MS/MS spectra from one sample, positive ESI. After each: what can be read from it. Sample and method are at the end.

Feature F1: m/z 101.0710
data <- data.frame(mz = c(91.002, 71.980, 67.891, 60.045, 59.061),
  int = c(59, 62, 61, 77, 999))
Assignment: Ion C4H9N2O+, likely [M+H]+ of C4H8N2O; structure open. (p = 0.80). tR 13.1 min.
Fragment ions: 59.061 = C2H7N2+ (loss of C2H2O); 60.045 = C2H6NO+ (loss of C2H3N)

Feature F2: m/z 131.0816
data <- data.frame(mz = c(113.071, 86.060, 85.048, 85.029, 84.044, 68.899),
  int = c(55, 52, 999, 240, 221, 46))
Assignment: Ion C5H11N2O2+, likely [M+H]+ of C5H10N2O2; structure open. Some main peaks are unassigned, so the spectrum may be mixed. tR 3.7 min.

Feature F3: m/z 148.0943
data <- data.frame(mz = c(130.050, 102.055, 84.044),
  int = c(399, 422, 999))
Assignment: Small ions: 102.055 C4H8NO2+. No formula scored well. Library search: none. tR 3.5 min.

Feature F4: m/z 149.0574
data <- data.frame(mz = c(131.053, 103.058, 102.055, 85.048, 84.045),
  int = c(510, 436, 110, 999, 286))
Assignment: Small ions: 102.055 C4H8NO2+, 84.045 C4H6NO+. Often a marker: 84.045 (glutamate or glutamine fragment); isomers are possible. No formula scored well. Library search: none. tR 3.6 min.

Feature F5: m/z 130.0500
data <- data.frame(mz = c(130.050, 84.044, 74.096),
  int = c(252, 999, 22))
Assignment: Ion C5H8NO3+, likely [M+H]+ of C5H7NO3; structure open. (p = 0.87). tR 3.8 min.
Candidates for C5H7NO3 [M+H]+, with the chance of each: Pyroglutamic acid, O=C1CCC(C(=O)O)N1 0.27; none of these 0.73
Fragment ions: 84.044 = C4H6NO+ (loss of CH2O2); 130.050 = precursor

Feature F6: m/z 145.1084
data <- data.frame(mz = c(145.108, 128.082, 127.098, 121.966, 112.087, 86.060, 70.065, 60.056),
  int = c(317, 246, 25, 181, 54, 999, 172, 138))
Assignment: Likely 4-guanidinobutanamide, NC(=O)CCCN=C(N)N (C5H12N4O, [M+H]+). (p = 0.79). tR 9.5 min.
Candidates for C5H12N4O [M+H]+, with the chance of each: 4-guanidinobutanamide, NC(=O)CCCN=C(N)N 0.79; none of these 0.21
Fragment ions: 70.065 = C4H8N+ (loss of CH5N3O); 86.060 = C4H8NO+ (piece *CCCC(N)=O); 128.082 = C5H10N3O+ (loss of NH3); 145.108 = precursor

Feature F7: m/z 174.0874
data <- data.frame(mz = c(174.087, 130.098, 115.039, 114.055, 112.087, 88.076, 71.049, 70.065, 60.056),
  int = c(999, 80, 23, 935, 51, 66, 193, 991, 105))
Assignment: Likely 2-oxoarginine, N=C(N)NCCCC(=O)C(=O)O (C6H11N3O3, [M+H]+). Class: Carboxylic acids and derivatives. (p = 0.70). tR 3.6 min.
Candidates for C6H11N3O3 [M+H]+, with the chance of each: 2-oxoarginine, N=C(N)NCCCC(=O)C(=O)O 0.70; none of these 0.30
Fragment ions: 70.065 = C4H8N+ (loss of C2H4N2O3); 71.049 = C4H7O+ (loss of C2H5N3O2); 88.076 = C4H10NO+ (loss of C2H2N2O2); 112.087 = C5H10N3+ (loss of CH2O3); 114.055 = C5H8NO2+ (loss of CH4N2O); 130.098 = C5H12N3O+ (loss of CO2); 174.087 = precursor

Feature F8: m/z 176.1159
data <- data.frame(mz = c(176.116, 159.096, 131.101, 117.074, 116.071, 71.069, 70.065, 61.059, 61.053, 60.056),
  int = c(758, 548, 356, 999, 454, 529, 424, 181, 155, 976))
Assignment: Small ions: 116.071 C5H10NO2+, 70.065 C4H8N+. Often a marker: 70.065 (proline immonium); isomers are possible. No formula scored well. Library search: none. tR 9.5 min.

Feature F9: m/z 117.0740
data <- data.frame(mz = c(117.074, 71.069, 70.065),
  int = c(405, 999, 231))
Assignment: The ion is C5H10NO2+. The selected precursor is its M+1 isotope peak. tR 2.9 min.

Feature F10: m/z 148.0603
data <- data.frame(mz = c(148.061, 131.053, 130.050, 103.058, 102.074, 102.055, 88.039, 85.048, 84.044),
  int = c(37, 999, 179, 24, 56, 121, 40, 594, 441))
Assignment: Likely glutamic acid, NC(CCC(=O)O)C(=O)O (C5H9NO4, [M+H]+). Some main peaks are unassigned, so the spectrum may be mixed. tR 4.0 min.

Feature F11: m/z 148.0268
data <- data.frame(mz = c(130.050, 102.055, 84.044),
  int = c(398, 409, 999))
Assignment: Small ions: 84.044 C4H6NO+. Often a marker: 84.044 (glutamate or glutamine fragment); isomers are possible. No formula scored well. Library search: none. tR 3.5 min.

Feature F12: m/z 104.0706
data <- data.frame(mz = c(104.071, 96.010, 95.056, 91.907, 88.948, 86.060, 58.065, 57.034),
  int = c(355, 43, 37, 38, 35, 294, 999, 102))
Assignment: Tentatively 3-aminoisobutanoic acid, CC(CN)C(=O)O or a related isomer (C4H9NO2, [M+H]+). (p = 0.58). tR 3.1 min.
Candidates for C4H9NO2 [M+H]+, with the chance of each: 3-aminoisobutanoic acid, CC(CN)C(=O)O 0.35; none of these 0.65
Fragment ions: 57.034 = C3H5O+ (loss of CH5NO); 58.065 = C3H8N+ (loss of CH2O2); 86.060 = C4H8NO+ (loss of H2O); 104.071 = precursor

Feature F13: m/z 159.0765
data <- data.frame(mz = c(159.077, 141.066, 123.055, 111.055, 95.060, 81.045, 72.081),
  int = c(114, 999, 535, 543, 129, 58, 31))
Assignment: Likely 1-(1H-imidazol-4-yl)propane-1,2,3-triol, OCC(O)C(O)c1c[nH]cn1 (C6H10N2O3, [M+H]+). (p = 0.75). tR 2.8 min.
Candidates for C6H10N2O3 [M+H]+, with the chance of each: 1-(1H-imidazol-4-yl)propane-1,2,3-triol, OCC(O)C(O)c1c[nH]cn1 0.75; none of these 0.25
Fragment ions: 81.045 = C4H5N2+ (loss of C2H6O3); 95.060 = C5H7N2+ (loss of CH2O2 + H2O); 111.055 = C5H7N2O+ (loss of CH4O2); 123.055 = C6H7N2O+ (loss of 2 H2O); 141.066 = C6H9N2O2+ (loss of H2O); 159.077 = precursor

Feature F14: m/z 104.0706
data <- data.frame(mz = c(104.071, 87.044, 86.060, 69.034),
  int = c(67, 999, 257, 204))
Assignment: Likely gamma-Aminobutyric acid, NCCCC(=O)O (C4H9NO2, [M+H]+). (p = 0.75). tR 4.1 min.
Candidates for C4H9NO2 [M+H]+, with the chance of each: gamma-Aminobutyric acid, NCCCC(=O)O 0.75; none of these 0.25
Fragment ions: 69.034 = C4H5O+ (loss of H2O + NH3); 86.060 = C4H8NO+ (loss of H2O); 87.044 = C4H7O2+ (loss of NH3); 104.071 = precursor

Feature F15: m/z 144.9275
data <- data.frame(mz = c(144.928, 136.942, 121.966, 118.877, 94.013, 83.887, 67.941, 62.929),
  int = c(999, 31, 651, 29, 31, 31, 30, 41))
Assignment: Reads as inorganic or metal-containing ion. (p = 0.65). tR 5.6 min.

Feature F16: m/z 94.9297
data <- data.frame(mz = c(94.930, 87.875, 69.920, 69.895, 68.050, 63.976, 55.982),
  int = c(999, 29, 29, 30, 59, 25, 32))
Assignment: Reads as inorganic or metal-containing ion. (p = 0.65). tR 6.8 min.

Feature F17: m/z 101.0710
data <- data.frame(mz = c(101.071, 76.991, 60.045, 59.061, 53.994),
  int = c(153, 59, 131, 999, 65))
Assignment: Ion C4H9N2O+, likely [M+H]+ of C4H8N2O; structure open. (p = 0.82). tR 3.3 min.
Fragment ions: 59.061 = C2H7N2+ (loss of C2H2O); 60.045 = C2H6NO+ (loss of C2H3N); 101.071 = precursor

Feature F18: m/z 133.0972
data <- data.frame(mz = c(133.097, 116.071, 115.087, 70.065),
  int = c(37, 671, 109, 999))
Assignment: Likely Ornithine, NCCCC(N)C(=O)O (C5H12N2O2, [M+H]+). (p = 0.83). tR 8.4 min.
Candidates for C5H12N2O2 [M+H]+, with the chance of each: Ornithine, NCCCC(N)C(=O)O 0.83; none of these 0.17
Fragment ions: 70.065 = C4H8N+ (loss of CH5NO2); 115.087 = C5H11N2O+ (loss of H2O); 116.071 = C5H10NO2+ (loss of NH3); 133.097 = precursor

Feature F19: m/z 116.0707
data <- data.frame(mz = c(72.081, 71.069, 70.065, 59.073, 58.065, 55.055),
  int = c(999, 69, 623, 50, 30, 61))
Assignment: [M+H]+ of C5H9NO2; best candidate, uncertain: Proline, O=C(O)C1CCCN1. Class: Carboxylic acids and derivatives. (p = 0.66). tR 3.0 min.
Candidates for C5H9NO2 [M+H]+, with the chance of each: Proline, O=C(O)C1CCCN1 0.66; 2-imino-3-methylbutanoic acid, CC(C)C(=N)C(=O)O 0.04; 2-(prop-1-enylamino)acetic acid, CC=CNCC(=O)O 0.03; none of these 0.27
Fragment ions: 55.055 = C4H7+ (loss of CH3NO2); 70.065 = C4H8N+ (loss of CH2O2); 72.081 = C4H10N+ (loss of CO2)

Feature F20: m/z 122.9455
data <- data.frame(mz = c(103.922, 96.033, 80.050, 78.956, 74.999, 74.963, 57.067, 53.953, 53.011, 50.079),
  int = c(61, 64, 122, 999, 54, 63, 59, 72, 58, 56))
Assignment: Neutral losses: CO2 to 78.956. No formula scored well. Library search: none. tR 5.8 min.

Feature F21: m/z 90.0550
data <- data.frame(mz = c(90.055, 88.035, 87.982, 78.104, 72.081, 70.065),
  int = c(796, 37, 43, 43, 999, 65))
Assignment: Best ion formula, uncertain: C3H8NO2+. tR 3.9 min.

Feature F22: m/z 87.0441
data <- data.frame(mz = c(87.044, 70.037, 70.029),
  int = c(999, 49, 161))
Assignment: Best ion formula, uncertain: C4H7O2+. Another ion of the same compound would help confirm this. tR 4.0 min.

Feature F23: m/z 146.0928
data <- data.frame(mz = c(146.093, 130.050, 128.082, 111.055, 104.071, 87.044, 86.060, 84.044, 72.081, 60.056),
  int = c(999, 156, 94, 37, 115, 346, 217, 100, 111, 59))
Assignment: [M+H]+ of C5H11N3O2; best candidate, uncertain: 4-guanidinobutanoic acid, NC(N)=NCCCC(=O)O. Class: Carboxylic acids and derivatives. (p = 0.56). tR 4.0 min.
Candidates for C5H11N3O2 [M+H]+, with the chance of each: 4-guanidinobutanoic acid, NC(N)=NCCCC(=O)O 0.56; 4-(hydrazinylmethylideneamino)butanoic acid, NN=CNCCCC(=O)O 0.07; none of these 0.37
Fragment ions: 72.081 = C4H10N+ (loss of CH2N2O2); 84.044 = C4H6NO+ (loss of CH6N2O); 86.060 = C4H8NO+ (loss of CH4N2O); 87.044 = C4H7O2+ (loss of CH5N3); 104.071 = C4H10NO2+ (loss of CH2N2); 111.055 = C5H7N2O+ (loss of H2O + NH3); 128.082 = C5H10N3O+ (loss of H2O); 146.093 = precursor

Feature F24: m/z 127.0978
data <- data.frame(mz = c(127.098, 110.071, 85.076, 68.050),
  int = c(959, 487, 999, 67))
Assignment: Ion C5H11N4+, likely [M+H]+ of C5H10N4; structure open. Class: Organonitrogen compounds. (p = 0.87). tR 9.6 min.
Candidates for C5H10N4 [M+H]+, with the chance of each: 2-(3-cyanopropyl)guanidine, N#CCCCN=C(N)N 0.49; 5,6-dihydro-1H-pyridazine-2-carboximidamide, N=C(N)N1C=CCCN1 0.04; none of these 0.47
Fragment ions: 68.050 = C4H6N+ (loss of CH5N3); 85.076 = C4H9N2+ (loss of CH2N2); 110.071 = C5H8N3+ (loss of NH3); 127.098 = precursor

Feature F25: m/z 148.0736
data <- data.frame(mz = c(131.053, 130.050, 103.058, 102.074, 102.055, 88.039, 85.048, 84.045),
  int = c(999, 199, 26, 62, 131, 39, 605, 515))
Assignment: Small ions: 102.055 C4H8NO2+, 84.045 C4H6NO+. Often a marker: 84.045 (glutamate or glutamine fragment); isomers are possible. No formula scored well. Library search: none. tR 3.9 min.

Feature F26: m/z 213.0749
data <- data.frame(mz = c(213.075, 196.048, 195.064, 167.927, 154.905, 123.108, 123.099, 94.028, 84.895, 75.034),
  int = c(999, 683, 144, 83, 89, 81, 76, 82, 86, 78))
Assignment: Likely Arginine, NC(N)=NCCCC(N)C(=O)O (C6H14N4O2, [M+K]+). Class: Carboxylic acids and derivatives. Another ion of the same compound would help confirm this. (p = 0.82). tR 9.5 min.
Fragment ions: 195.064 = C6H12KN4O+ (loss of H2O); 196.048 = C6H11KN3O2+ (loss of NH3); 213.075 = precursor

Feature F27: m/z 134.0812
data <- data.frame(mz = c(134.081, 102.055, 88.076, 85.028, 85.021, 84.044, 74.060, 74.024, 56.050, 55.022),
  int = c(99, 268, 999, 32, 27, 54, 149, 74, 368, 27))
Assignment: Likely 2-amino-4-methoxybutanoic acid, COCCC(N)C(=O)O (C5H11NO3, [M+H]+). Class: Carboxylic acids and derivatives. (p = 0.71). tR 2.7 min.
Candidates for C5H11NO3 [M+H]+, with the chance of each: 2-amino-4-methoxybutanoic acid, COCCC(N)C(=O)O 0.71; O-methyl-threonine, COC(C)C(N)C(=O)O 0.05; none of these 0.24
Fragment ions: 56.050 = C3H6N+ (loss of C2H6O3); 74.024 = C2H4NO2+ (loss of C3H8O); 74.060 = C3H8NO+ (loss of C2H4O2); 84.044 = C4H6NO+ (loss of CH6O2); 88.076 = C4H10NO+ (loss of CH2O2); 102.055 = C4H8NO2+ (loss of CH4O); 134.081 = precursor

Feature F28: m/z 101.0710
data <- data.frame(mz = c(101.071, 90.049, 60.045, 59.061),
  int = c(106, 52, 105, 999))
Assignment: Ion C4H9N2O+, likely [M+H]+ of C4H8N2O; structure open. (p = 0.76). tR 14.6 min.
Fragment ions: 59.061 = C2H7N2+ (loss of C2H2O); 60.045 = C2H6NO+ (loss of C2H3N); 101.071 = precursor

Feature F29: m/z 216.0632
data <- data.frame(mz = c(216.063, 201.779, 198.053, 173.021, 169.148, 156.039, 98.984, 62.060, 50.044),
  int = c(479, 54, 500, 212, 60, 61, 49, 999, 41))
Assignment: Likely glycerol-3-phosphoethanolamine, NCCOP(=O)(O)OCC(O)CO (C5H14NO6P, [M+H]+). Class: Glycerophospholipids. (p = 0.85). tR 4.1 min.
Candidates for C5H14NO6P [M+H]+, with the chance of each: glycerol-3-phosphoethanolamine, NCCOP(=O)(O)OCC(O)CO 0.85; none of these 0.15
Fragment ions: 62.060 = C2H8NO+ (loss of C3H7O5P); 98.984 = H4O4P+ (loss of C5H11NO2); 173.021 = C3H10O6P+ (loss of C2H5N); 198.053 = C5H13NO5P+ (loss of H2O); 216.063 = precursor

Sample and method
Species: Komagataella phaffii
MS platform: Q Exactive HF
Study design: Untargeted LC-MS/MS metabolomics of the yeast Komagataella phaffii using HILIC separation in positive mode. Runs differ only in acquisition settings (mass range, collision energy); there is no biological comparison.
Sample: method: ZIC-pHILIC positive DDA, NCE 10
Project: Komagataella phaffii metabolites Zic-pHILIC
